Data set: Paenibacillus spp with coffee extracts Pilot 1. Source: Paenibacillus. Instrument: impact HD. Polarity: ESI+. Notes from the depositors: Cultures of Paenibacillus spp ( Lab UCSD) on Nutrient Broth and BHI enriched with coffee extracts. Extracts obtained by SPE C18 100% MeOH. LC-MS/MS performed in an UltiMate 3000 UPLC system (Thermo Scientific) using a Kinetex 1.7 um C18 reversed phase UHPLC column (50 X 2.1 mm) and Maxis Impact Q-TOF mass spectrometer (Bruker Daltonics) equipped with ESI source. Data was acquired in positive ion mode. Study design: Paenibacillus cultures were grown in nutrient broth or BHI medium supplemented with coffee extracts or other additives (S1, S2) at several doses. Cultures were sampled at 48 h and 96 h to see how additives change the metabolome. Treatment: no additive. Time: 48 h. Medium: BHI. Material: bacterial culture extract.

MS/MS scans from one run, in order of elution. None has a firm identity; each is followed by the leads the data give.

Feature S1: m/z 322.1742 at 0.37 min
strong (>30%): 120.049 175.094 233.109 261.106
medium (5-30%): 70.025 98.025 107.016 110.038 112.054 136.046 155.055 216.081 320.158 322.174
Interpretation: No confident formula. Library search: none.

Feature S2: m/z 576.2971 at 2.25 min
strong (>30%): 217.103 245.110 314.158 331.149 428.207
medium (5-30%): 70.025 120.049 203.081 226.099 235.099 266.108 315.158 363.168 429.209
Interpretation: No confident formula. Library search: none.

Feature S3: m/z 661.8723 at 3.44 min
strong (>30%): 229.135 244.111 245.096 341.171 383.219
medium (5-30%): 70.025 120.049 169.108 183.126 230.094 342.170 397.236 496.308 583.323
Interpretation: By mass alone: 169.108 C7H13N4O+. No confident formula. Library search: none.

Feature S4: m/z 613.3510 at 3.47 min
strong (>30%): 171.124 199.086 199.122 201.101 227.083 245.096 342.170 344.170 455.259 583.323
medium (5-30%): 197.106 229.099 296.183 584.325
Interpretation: By mass alone: 171.124 C7H15N4O+. No confident formula. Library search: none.

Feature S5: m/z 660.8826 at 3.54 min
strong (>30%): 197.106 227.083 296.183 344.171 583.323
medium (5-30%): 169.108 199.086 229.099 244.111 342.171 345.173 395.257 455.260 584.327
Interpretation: By mass alone: 169.108 C7H13N4O+. No confident formula. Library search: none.

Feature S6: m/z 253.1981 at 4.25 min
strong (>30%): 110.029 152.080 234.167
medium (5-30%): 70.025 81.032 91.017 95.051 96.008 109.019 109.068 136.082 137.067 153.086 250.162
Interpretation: No confident formula. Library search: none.

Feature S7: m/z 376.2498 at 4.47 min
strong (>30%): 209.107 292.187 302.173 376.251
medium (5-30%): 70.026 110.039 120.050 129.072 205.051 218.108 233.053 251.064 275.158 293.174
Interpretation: No confident formula. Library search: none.

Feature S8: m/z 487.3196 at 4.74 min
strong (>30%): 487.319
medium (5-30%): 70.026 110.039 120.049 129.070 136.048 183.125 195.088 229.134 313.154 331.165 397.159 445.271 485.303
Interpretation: Losses from the precursor: C3H6 to 445.271. By mass alone: 129.070 C10H9+. No confident formula. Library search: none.

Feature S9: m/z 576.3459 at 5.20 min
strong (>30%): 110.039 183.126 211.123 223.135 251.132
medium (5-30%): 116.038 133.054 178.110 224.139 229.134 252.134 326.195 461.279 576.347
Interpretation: No confident formula. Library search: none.

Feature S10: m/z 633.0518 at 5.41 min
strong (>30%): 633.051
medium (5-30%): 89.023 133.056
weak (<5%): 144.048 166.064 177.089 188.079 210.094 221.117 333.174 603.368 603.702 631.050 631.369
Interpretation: By mass alone: 89.023 C3H5O3+. No confident formula. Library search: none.

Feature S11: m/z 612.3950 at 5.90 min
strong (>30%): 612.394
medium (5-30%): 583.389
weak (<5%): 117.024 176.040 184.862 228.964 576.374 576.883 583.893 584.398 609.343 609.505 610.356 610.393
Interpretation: Losses from the precursor: CO to 584.398, 2 H2O to 576.374. No confident formula. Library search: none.

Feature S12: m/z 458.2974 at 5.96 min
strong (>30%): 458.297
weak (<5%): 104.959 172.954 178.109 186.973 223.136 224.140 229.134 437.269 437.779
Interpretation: Ion formula probably C20H44NO10+. This spectrum alone may not be enough to confirm it.

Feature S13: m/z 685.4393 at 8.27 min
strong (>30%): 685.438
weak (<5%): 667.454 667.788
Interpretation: Ion formula probably C42H63NaO4P+. Another ion of the same compound would help confirm this.
